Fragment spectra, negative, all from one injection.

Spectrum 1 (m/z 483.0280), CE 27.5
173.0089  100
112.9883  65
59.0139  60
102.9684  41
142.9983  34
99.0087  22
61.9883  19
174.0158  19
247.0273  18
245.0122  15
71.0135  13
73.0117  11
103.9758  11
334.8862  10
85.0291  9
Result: Fragments with one fitting formula: 99.0087 C4H3O3-, 59.0139 C2H3O2-.

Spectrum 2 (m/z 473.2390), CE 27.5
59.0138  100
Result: Best ion formula, uncertain: C23H37O10-.
Annotated peaks: 59.0138 = C2H3O2-

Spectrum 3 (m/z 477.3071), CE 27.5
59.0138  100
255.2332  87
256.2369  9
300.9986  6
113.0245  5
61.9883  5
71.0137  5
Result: Candidate ion formulas, none certain: C24H45O9- (score 0.86, explains 63%). If C24H45O9-: fragments: 255.2332 C16H31O2-, 113.0245 C5H5O3-, 71.0137 C3H3O2-, 59.0138 C2H3O2-.

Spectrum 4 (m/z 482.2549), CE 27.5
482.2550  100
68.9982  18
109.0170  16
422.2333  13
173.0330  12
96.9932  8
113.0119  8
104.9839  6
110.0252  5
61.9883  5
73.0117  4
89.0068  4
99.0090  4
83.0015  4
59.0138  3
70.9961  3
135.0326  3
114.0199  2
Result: Best ion formula, uncertain: C28H36NO6-.
Annotated peaks: 482.2550 = C28H36NO6- (precursor); 422.2333 = C26H32NO4-; 173.0330 = C6H7NO5-•; 135.0326 = C7H5NO2-•; 114.0199 = C4H4NO3-; 113.0119 = C4H3NO3-•; 110.0252 = C5H4NO2-; 109.0170 = C5H3NO2-•; 104.9839 = C2HO5-; 99.0090 = C4H3O3-; 96.9932 = C4HO3-; 83.0015 = C3HNO2-•; 68.9982 = C3HO2-; 59.0138 = C2H3O2-

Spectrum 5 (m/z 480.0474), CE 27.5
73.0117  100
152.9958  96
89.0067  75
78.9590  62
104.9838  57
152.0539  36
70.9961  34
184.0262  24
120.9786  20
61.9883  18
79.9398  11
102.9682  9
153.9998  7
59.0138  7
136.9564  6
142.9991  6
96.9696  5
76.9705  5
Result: Fragments with one fitting formula: 142.9991 C5H3O5-, 59.0138 C2H3O2-.

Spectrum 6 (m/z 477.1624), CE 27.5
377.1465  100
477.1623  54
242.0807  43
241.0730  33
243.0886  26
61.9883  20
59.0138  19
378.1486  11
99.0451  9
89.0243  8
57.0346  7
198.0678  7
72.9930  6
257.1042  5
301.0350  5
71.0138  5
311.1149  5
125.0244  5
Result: Fragments with one fitting formula: 99.0451 C5H7O2-, 89.0243 C3H5O3-, 72.9930 C2HO3-, 59.0138 C2H3O2-, 57.0346 C3H5O-. Candidate ion formulas, none certain: C21H25N4O9- (score 0.10, explains 95%).

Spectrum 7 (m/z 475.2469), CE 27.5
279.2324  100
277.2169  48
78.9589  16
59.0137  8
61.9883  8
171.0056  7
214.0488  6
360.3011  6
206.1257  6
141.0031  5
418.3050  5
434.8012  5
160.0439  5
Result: Likely the lipid PA 20:2 (C23H41O8P, [M-H]-).
Annotated peaks: 279.2324 = C18H31O2-; 277.2169 = C18H29O2-; 78.9589 = O3P-; 59.0137 = C2H3O2-

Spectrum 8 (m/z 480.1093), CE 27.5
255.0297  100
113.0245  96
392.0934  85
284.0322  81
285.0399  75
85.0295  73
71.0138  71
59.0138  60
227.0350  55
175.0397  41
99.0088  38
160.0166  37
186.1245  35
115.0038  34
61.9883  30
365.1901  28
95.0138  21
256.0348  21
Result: Fragments with one fitting formula: 115.0038 C4H3O4-, 113.0245 C5H5O3-, 99.0088 C4H3O3-, 95.0138 C5H3O2-, 85.0295 C4H5O2-, 71.0138 C3H3O2-, 59.0138 C2H3O2-.

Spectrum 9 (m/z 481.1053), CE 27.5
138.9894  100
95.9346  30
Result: Candidate ion formulas, none certain: C28H21N2O2S2- (score 0.24, explains 80%).

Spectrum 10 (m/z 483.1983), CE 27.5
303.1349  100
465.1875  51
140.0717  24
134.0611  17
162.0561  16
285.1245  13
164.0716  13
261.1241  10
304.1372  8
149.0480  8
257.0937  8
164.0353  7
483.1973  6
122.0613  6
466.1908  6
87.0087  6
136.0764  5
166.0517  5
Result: Best ion formula, uncertain: C22H31N2O10-.
Annotated peaks: 483.1973 = C22H31N2O10- (precursor); 465.1875 = C22H29N2O9-; 303.1349 = C16H19N2O4-; 285.1245 = C16H17N2O3-; 261.1241 = C14H17N2O3-; 257.0937 = C14H13N2O3-; 166.0517 = C8H8NO3-; 164.0716 = C9H10NO2-; 164.0353 = C8H6NO3-; 162.0561 = C9H8NO2-; 140.0717 = C7H10NO2-; 136.0764 = C8H10NO-; 134.0611 = C8H8NO-; 122.0613 = C7H8NO-; 87.0087 = C3H3O3-

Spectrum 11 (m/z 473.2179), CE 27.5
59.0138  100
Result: Best ion formula, uncertain: C26H33O8-.
Annotated peaks: 59.0138 = C2H3O2-
Ranked candidates for C24H30O6 [M+CH3COO]-: CC(=O)OCC(=O)C1(O)C(C)CC2C3CCC4=CC(=O)C=CC4(C)C3C(=O)CC21C 0.14; other 0.86

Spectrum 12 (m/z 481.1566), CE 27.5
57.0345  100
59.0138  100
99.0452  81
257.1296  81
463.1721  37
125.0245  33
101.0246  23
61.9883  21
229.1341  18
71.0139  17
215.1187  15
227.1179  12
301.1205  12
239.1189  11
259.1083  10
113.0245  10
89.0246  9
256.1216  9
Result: Best ion formula, uncertain: C19H29O14-.
Annotated peaks: 125.0245 = C6H5O3-; 113.0245 = C5H5O3-; 101.0246 = C4H5O3-; 99.0452 = C5H7O2-; 89.0246 = C3H5O3-; 71.0139 = C3H3O2-; 59.0138 = C2H3O2-; 57.0345 = C3H5O-

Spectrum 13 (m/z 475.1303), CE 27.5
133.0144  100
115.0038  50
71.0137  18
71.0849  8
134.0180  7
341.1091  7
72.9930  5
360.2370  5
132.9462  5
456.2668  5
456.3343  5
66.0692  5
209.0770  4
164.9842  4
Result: Best ion formula, uncertain: C16H27O16-.
Annotated peaks: 341.1091 = C12H21O11-; 133.0144 = C4H5O5-; 115.0038 = C4H3O4-; 72.9930 = C2HO3-; 71.0137 = C3H3O2-

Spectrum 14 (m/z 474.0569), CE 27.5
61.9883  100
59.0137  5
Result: Candidate ion formulas, none certain: C14H22NO13P2- (score 0.28, explains 86%).

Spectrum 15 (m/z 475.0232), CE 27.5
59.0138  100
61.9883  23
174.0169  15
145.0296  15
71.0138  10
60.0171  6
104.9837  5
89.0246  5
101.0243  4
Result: Fragments with one fitting formula: 71.0138 C3H3O2-, 59.0138 C2H3O2-. Candidate ion formulas, none certain: C15H15N4O10S2- (score 0.09, explains 95%).

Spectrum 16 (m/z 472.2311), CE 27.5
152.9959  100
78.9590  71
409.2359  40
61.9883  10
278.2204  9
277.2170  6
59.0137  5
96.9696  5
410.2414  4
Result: Candidate ion formulas, none certain: C19H39NO10P- (score 0.38, explains 83%).

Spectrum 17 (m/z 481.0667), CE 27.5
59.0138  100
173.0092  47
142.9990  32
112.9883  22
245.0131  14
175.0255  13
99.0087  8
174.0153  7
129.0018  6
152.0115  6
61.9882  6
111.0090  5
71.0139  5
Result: Fragments with one fitting formula: 142.9990 C5H3O5-, 111.0090 C5H3O3-, 99.0087 C4H3O3-, 59.0138 C2H3O2-. Candidate ion formulas, none certain: C17H21O14S- (score 0.24, explains 91%).

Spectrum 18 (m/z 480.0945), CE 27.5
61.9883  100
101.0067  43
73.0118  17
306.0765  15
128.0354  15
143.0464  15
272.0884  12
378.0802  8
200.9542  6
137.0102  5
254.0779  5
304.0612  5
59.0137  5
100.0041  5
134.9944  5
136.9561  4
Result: Fragments with one fitting formula: 143.0464 C5H7N2O3-, 128.0354 C5H6NO3-.

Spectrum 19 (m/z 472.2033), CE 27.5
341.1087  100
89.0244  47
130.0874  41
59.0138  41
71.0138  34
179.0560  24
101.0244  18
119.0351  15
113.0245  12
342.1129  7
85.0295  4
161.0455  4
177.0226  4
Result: Fragments with one fitting formula: 130.0874 C6H12NO2-, 119.0351 C4H7O4-, 113.0245 C5H5O3-, 101.0244 C4H5O3-, 89.0244 C3H5O3-, 71.0138 C3H3O2-, 59.0138 C2H3O2-.

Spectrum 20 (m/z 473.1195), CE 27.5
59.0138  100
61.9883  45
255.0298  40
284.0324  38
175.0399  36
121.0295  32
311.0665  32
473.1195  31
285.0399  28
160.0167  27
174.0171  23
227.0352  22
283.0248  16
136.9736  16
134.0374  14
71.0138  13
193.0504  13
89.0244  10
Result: Losses from the precursor: C6H10O5 to 311.0665. Fragments with one fitting formula: 89.0244 C3H5O3-, 71.0138 C3H3O2-, 59.0138 C2H3O2-.

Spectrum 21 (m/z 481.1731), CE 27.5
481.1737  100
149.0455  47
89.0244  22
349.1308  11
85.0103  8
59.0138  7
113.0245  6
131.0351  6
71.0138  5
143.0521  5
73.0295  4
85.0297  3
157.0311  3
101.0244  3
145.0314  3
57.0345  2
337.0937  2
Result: Best ion formula, uncertain: C23H29O11-. This spectrum alone may not be enough to confirm it.
Annotated peaks: 481.1737 = C23H29O11- (precursor); 349.1308 = C18H21O7-; 337.0937 = C16H17O8-; 149.0455 = C5H9O5-; 131.0351 = C5H7O4-; 113.0245 = C5H5O3-; 101.0244 = C4H5O3-; 89.0244 = C3H5O3-; 85.0297 = C4H5O2-; 73.0295 = C3H5O2-; 71.0138 = C3H3O2-; 59.0138 = C2H3O2-; 57.0345 = C3H5O-

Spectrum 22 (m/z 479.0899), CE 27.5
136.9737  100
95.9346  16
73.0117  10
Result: Likely inorganic or metal-containing ion.

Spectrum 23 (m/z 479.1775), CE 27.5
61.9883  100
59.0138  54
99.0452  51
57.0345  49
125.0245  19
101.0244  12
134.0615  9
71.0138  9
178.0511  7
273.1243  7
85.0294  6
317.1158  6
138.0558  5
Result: Ion formula C20H31O13-; adduct and structure open.
Annotated peaks: 125.0245 = C6H5O3-; 101.0244 = C4H5O3-; 99.0452 = C5H7O2-; 85.0294 = C4H5O2-; 71.0138 = C3H3O2-; 59.0138 = C2H3O2-; 57.0345 = C3H5O-

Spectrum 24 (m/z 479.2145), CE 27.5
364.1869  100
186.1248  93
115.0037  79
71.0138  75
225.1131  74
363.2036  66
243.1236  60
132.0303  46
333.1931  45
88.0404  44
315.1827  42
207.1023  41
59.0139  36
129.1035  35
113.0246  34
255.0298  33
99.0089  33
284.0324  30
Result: Fragments with one fitting formula: 129.1035 C6H13N2O-, 115.0037 C4H3O4-, 113.0246 C5H5O3-, 99.0089 C4H3O3-, 88.0404 C3H6NO2-, 71.0138 C3H3O2-, 59.0139 C2H3O2-.

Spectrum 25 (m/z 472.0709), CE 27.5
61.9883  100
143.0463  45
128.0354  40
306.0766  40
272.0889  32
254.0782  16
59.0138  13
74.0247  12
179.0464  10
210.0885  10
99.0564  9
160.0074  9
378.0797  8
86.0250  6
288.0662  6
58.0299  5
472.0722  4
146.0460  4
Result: Fragments with one fitting formula: 143.0463 C5H7N2O3-, 128.0354 C5H6NO3-, 99.0564 C4H7N2O-, 86.0250 C3H4NO2-, 74.0247 C2H4NO2-, 59.0138 C2H3O2-, 58.0299 C2H4NO-.

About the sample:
Organism listed for the study: Allium macrostemon
MS platform: Q Exactive
Dataset: Reference metabolome of Allium macrostemon, several tissues, redundant spectra removed
